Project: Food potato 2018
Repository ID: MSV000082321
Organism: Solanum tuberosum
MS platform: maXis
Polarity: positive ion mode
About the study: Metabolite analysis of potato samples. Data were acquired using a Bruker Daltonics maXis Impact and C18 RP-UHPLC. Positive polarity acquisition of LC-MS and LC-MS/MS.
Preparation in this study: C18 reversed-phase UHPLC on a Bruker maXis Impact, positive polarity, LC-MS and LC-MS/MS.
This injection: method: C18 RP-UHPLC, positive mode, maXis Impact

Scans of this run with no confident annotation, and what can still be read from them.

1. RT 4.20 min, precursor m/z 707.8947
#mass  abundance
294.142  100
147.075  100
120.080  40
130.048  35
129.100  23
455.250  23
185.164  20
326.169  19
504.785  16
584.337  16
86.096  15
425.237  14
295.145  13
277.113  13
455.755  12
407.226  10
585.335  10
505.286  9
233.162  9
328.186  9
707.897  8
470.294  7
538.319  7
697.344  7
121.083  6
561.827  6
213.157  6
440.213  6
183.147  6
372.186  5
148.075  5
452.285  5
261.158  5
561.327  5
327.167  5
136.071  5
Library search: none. No confident formula. Small ions: 147.075 C5H11N2O3+, 86.096 C5H12N+.

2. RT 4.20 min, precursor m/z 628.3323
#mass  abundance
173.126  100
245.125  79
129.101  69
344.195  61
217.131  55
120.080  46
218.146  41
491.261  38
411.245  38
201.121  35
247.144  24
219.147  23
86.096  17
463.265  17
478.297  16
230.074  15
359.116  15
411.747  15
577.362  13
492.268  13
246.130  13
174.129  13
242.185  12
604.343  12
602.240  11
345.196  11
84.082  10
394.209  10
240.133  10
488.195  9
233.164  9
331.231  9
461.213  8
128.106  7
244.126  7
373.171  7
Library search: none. No confident formula. Small ions: 86.096 C5H12N+, 84.082 C5H10N+. Possible markers: 86.096 (leucine or isoleucine immonium).

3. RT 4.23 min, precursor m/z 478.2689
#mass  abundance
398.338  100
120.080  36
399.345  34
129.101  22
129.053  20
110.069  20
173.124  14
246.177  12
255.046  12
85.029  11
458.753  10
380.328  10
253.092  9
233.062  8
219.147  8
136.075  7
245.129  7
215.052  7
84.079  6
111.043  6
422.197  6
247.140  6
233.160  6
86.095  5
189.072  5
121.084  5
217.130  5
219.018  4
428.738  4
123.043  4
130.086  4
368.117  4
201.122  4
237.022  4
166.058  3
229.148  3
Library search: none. No confident formula. Small ions: 86.095 C5H12N+, 85.029 C4H5O2+, 84.079 C5H10N+.

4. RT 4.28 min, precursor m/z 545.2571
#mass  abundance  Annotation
279.037  100  C10H15O5S2+
383.327  47
255.208  46  C19H27+
261.025  35  C10H13O4S2+
219.017  32
321.045  30  C12H17O6S2+
213.004  29
399.075  28
381.066  25
237.026  23  C8H13O4S2+
231.016  19
383.081  18
213.161  18
159.114  18
194.996  17  C5H7O6S+
184.072  16
201.005  16
273.023  15
384.330  15
263.042  14  C10H15O4S2+
147.114  12
158.995  12  C2H7O6S+
199.148  12  C15H19+
173.130  11  C13H17+
161.132  11  C12H17+
127.038  11  C6H7O3+
121.099  10
129.104  10
177.002  9
85.030  9  C4H5O2+
243.015  9  C10H11O3S2+
136.075  9
545.256  9  C27H45O7S2+ precursor
255.015  9  C11H11O3S2+
145.052  9
280.042  9
Best ion formula, uncertain: C27H45O7S2+. Confidence 0.53.

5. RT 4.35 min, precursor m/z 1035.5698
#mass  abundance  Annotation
383.328  100  C27H43O+
401.339  38  C27H45O2+
384.332  34
147.064  23  C6H11O4+
545.380  16
293.120  14  C12H21O8+
129.052  13
309.115  13  C12H21O9+
255.208  12  C19H27+
529.385  12
402.341  9
365.319  8  C27H41+
145.047  6
275.110  6  C12H19O7+
546.386  5
85.029  5  C4H5O2+
273.093  5
253.193  4  C19H25+
163.060  4  C6H11O5+
239.089  4  C12H15O5+
530.394  4
257.225  4
213.163  3
153.054  3
511.375  3
127.037  3
257.098  3
493.371  3
159.113  3
385.334  3
255.085  2
111.042  2
273.218  2
381.316  2
241.196  2
869.490  2
Best ion formula, uncertain: C51H87O21+. Confidence 0.78.

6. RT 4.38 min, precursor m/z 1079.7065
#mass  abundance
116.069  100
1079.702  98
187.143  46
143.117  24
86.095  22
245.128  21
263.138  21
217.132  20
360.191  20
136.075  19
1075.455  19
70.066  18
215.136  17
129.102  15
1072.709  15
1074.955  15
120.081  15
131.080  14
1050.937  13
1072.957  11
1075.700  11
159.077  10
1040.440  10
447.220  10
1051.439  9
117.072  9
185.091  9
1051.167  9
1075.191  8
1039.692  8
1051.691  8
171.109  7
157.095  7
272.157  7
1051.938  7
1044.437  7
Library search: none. No confident formula. Small ions: 131.080 C5H11N2O2+, 116.069 C5H10NO2+, 86.095 C5H12N+, 70.066 C4H8N+. Possible markers: 86.095 (leucine or isoleucine immonium), 70.066 (proline immonium).

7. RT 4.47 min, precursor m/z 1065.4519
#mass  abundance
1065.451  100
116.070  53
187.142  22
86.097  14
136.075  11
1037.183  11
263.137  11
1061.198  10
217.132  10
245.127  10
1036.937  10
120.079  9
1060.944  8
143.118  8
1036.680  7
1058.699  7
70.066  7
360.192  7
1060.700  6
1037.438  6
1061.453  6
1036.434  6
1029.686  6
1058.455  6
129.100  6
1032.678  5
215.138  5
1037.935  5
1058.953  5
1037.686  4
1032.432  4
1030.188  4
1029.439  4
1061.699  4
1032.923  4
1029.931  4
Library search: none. No confident formula. Small ions: 116.070 C5H10NO2+, 86.097 C5H12N+, 70.066 C4H8N+. Possible markers: 86.097 (leucine or isoleucine immonium).

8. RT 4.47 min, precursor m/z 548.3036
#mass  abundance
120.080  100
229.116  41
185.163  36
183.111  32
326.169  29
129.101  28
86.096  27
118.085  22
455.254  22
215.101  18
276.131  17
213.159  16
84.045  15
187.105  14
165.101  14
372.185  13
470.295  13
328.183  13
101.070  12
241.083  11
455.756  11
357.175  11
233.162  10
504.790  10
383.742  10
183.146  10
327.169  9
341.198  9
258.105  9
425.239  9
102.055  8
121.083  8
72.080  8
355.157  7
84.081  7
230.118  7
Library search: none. No confident formula. Small ions: 118.085 C5H12NO2+, 102.055 C4H8NO2+, 101.070 C4H9N2O+, 86.096 C5H12N+, 84.081 C5H10N+, 84.045 C4H6NO+, 72.080 C4H10N+. Possible markers: 86.096 (leucine or isoleucine immonium), 84.045 (glutamate or glutamine fragment).
